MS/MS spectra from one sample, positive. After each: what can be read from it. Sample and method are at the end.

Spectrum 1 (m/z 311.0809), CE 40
161.0126 (100%)
84.9600 (62%)
143.0020 (62%)
55.0545 (54%) <C4H7+>
69.0338 (30%) <C4H5O+>
87.0444 (28%) <C4H7O2+>
102.9706 (21%)
223.1124 (15%)
265.1593 (14%)
179.0236 (11%)
Annotation: Tentative composition C12H15N4O4S+. The call may need more than this one scan. Estimated probability 0.60.
Structure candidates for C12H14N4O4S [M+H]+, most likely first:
Sulfadimethoxine, COc1cc(NS(=O)(=O)c2ccc(N)cc2)nc(OC)n1, p=0.31
sulphamoprine, COc1cc(OC)nc(NS(=O)(=O)c2ccc(N)cc2)n1, p=0.09
Sulfadoxine, COc1ncnc(NS(=O)(=O)c2ccc(N)cc2)c1OC, p=0.08
not listed, p=0.52

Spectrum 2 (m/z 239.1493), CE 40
89.0599 (100%) <C4H9O2+>
84.9599 (13%)
170.0103 (10%)
98.0603 (8%)
175.0037 (7%)
188.0206 (7%)
60.9577 (5%)
130.0862 (5%)
154.0154 (5%)
172.0258 (4%)
Annotation: Tentatively pentaethylene glycol, OCCOCCOCCOCCOCCO or a related isomer (C10H22O6, [M+H]+). Estimated probability 0.58.
Structure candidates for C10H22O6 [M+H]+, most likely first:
pentaethylene glycol, OCCOCCOCCOCCOCCO, p=0.43
not listed, p=0.57

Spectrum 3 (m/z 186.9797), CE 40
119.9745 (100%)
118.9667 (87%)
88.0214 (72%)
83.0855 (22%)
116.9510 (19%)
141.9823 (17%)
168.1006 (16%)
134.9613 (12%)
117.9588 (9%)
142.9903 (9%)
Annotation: Reads as inorganic or metal-containing ion. Estimated probability 0.80.

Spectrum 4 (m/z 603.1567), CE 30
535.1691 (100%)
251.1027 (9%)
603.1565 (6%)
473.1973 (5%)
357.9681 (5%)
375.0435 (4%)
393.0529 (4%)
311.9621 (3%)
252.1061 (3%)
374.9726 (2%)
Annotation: Tentative formulas, best first: C22H33N2NaO14P+ (77% of fragment height).

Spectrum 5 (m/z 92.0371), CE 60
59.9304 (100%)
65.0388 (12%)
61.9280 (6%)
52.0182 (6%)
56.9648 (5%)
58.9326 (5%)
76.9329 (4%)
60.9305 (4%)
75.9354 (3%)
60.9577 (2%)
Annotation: Small ions: 52.0182 C3H2N+.

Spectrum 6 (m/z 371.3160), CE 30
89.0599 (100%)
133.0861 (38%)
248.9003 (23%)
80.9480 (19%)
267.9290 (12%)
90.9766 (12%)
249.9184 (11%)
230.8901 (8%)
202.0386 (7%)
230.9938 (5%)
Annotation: Tentative composition C22H43O4+. Estimated probability 0.88.

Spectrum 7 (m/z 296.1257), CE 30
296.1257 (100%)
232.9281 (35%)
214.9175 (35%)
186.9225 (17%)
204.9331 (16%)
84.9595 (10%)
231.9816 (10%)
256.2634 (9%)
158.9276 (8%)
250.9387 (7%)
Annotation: No annotation.

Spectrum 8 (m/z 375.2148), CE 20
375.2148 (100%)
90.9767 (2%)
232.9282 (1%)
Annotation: Tentative composition C17H36KO6+. Another ion of the same compound would help confirm this.

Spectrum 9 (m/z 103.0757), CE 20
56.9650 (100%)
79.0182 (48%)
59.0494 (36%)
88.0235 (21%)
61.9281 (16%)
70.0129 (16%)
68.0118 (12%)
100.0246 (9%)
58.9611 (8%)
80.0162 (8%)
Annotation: Tentative composition C5H11O2+. Possibly formed in the source. Much of the strong signal is not assigned to this ion.

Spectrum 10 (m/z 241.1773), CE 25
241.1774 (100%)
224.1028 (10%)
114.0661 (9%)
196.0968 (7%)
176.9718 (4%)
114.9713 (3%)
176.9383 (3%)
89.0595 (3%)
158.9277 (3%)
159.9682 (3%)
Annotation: Small ions: 114.0661 C4H8N3O+, 89.0595 C4H9O2+.

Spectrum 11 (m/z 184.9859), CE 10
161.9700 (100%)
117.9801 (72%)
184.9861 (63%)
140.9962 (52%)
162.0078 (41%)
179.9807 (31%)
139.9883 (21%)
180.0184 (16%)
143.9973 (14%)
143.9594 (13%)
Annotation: Reads as inorganic or metal-containing ion. Estimated probability 0.80.

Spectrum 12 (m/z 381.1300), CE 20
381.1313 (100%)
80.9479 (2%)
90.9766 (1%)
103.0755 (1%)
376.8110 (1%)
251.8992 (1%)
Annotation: Tentative composition C20H22NaO6+. A better scan would help confirm this.

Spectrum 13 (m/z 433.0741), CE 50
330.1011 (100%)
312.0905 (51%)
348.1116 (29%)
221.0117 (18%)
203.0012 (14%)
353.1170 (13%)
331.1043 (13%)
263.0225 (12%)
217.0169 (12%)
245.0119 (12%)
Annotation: Tentative formulas, best first: C16H21N2O8S2+ (81% of fragment height). Top candidate: [M+H]+ of C16H20N2O8S2. Assuming C16H21N2O8S2+: assigned ions: 353.1170 C16H21N2O5S+, 330.1011 C14H20NO6S+, 312.0905 C14H18NO5S+, 263.0225 C9H11O7S+, 245.0119 C9H9O6S+, 221.0117 C7H9O6S+, 217.0169 C8H9O5S+, 203.0012 C7H7O5S+. Neutral losses: SO3 to 353.1170.

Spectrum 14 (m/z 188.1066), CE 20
160.0754 (100%) <C10H10NO+ (C2H4 lost)>
188.1067 (57%) <C12H14NO+ precursor>
132.0440 (54%) <C8H6NO+ (C4H8 lost)>
57.0701 (38%) <C4H9+>
163.0281 (33%)
141.0493 (28%)
175.0645 (18%)
88.0218 (15%)
120.9753 (11%)
106.0865 (11%)
Annotation: Ion C12H14NO+, likely [M+H]+ of C12H13NO; structure open. Estimated probability 0.83.

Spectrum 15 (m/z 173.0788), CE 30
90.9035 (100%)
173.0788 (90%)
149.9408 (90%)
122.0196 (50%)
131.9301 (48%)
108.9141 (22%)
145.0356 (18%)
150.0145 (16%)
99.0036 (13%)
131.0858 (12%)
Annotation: Tentative composition C6H14NaO4+. The call may need more than this one scan. Much of the strong signal is not assigned to this ion.

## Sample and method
Organism listed for the study: Homo sapiens
Title: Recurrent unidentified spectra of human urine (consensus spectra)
